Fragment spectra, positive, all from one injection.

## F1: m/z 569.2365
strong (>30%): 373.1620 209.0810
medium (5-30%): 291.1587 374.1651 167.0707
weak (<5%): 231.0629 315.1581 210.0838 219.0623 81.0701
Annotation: Not annotated. Elutes at 5.8 min.

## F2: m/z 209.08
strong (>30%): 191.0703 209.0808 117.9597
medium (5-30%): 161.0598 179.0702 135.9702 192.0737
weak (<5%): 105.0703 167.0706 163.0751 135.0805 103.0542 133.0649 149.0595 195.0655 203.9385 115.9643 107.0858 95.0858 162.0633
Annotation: No confident match or formula. Elutes at 5.9 min.

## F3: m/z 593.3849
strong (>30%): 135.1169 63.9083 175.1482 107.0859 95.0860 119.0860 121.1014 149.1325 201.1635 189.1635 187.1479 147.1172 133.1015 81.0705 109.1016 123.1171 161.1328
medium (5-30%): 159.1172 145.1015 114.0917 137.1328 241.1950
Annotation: Fragments with one fitting formula: 161.1328 C12H17+, 159.1172 C12H15+, 149.1325 C11H17+, 147.1172 C11H15+, 145.1015 C11H13+, 137.1328 C10H17+, 123.1171 C9H15+, 119.0860 C9H11+, 114.0917 C6H12NO+, 109.1016 C8H13+, 107.0859 C8H11+, 95.0860 C7H11+, 81.0705 C6H9+. Elutes at 5.9 min.

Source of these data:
Organism: Euphorbiaceae
Acquired on: Q-Exactive Plus
Preparation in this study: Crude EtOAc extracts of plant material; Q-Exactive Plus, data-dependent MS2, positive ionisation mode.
Method: Q-Exactive Plus, ddMS2, positive mode
Extract: ethyl acetate
Setting: New Caledonia
Material: plant crude extract
Project: New Caledonian Euphorbiaceae part1
Tags: euphorbiaceae, new-caledonia
